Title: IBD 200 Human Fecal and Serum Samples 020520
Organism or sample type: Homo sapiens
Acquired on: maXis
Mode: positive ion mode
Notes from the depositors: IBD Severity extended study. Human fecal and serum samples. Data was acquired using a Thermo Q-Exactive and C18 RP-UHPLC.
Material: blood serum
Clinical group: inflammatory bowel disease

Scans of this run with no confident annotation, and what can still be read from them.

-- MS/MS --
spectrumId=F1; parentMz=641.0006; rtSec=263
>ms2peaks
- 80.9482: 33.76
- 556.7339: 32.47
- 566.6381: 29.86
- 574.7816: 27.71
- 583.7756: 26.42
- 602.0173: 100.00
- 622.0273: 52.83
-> Reads as inorganic or metal-containing ion. Estimated probability 0.65.

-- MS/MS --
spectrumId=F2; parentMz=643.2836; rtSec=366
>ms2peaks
- 91.0597: 4.67
- 119.0882: 8.76
- 133.1008: 5.40 <C10H13+>
- 135.0022: 5.98
- 147.1002: 5.98
- 163.1496: 6.39 <C12H19+>
- 176.9929: 8.84 <C3H7NaO5P+>
- 188.0898: 5.00
- 203.0546: 21.62 <C6H12NaO6+>
- 265.0080: 27.76 <C6H11NaO8P+>
- 266.0075: 6.63 <C11H6O8+•>
- 283.0205: 61.04 <C6H13NaO9P+>
- 325.2633: 5.49
- 337.2728: 9.58 <C19H38NaO3+>
- 357.0553: 9.58 <C9H19NaO11P+>
- 361.2831: 7.54
- 362.2820: 4.91
- 401.2712: 5.57 <C25H37O4+>
- 402.2617: 5.08
- 463.2229: 38.99 <C23H37NaO6P+>
- 464.2227: 10.57
- 481.2314: 17.20
- 482.2357: 13.67
- 602.0193: 5.40
- 643.2877: 100.00 <precursor>
-> Tentatively the lipid LPI 20:4 (C29H49O12P, [M+Na]+). Estimated probability 0.56.

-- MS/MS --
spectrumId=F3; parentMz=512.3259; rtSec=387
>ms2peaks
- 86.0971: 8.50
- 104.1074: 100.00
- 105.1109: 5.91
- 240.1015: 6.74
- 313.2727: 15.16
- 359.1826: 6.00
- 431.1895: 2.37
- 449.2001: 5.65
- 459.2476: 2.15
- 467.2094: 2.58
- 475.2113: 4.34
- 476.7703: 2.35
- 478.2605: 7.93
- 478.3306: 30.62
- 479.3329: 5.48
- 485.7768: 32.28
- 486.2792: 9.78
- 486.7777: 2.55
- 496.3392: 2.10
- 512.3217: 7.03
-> Low-mass fragments fit 104.1074 C5H14NO+, 86.0971 C5H12N+.
